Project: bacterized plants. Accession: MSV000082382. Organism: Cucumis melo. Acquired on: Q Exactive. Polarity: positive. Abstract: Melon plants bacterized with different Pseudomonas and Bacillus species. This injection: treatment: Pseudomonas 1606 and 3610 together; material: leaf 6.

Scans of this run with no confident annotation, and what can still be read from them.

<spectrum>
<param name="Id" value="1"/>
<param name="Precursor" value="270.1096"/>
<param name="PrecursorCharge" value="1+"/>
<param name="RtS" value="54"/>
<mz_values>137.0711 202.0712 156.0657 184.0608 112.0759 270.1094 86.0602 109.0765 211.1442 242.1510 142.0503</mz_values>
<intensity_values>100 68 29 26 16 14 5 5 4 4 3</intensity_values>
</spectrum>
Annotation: Ranked ion formulas (unconfirmed): C11H16N3O5+ (score 0.21, explains 91%). By mass alone: 156.0657 C7H10NO3+, 137.0711 C7H9N2O+, 112.0759 C6H10NO+, 86.0602 C4H8NO+.

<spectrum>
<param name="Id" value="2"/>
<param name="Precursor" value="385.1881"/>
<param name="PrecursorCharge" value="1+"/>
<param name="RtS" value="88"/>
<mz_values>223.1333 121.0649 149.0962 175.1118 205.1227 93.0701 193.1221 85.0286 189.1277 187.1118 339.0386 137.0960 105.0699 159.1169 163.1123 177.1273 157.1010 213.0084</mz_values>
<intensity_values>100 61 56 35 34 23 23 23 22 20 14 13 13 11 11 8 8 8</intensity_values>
<assignment>"C13H19O3+" "C8H9O+" "C10H13O+" "C12H15O+" "C13H17O2+" "C7H9+" "C12H17O2+" "C4H5O2+" "C13H17O+" "C13H15O+" "" "C9H13O+" "C8H9+" "C12H15+" "C11H15O+" "C12H17O+" "C12H13+" ""</assignment>
</spectrum>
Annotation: Best ion formula, uncertain: C19H29O8+. (p = 0.77)

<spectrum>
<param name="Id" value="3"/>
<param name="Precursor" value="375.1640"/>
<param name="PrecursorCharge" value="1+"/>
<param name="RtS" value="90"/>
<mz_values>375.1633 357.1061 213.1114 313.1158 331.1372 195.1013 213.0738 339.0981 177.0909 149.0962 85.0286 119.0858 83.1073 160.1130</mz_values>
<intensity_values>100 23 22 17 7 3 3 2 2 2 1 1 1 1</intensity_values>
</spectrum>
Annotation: Best ion formula, uncertain: C17H27O9+. A better scan would help confirm this.
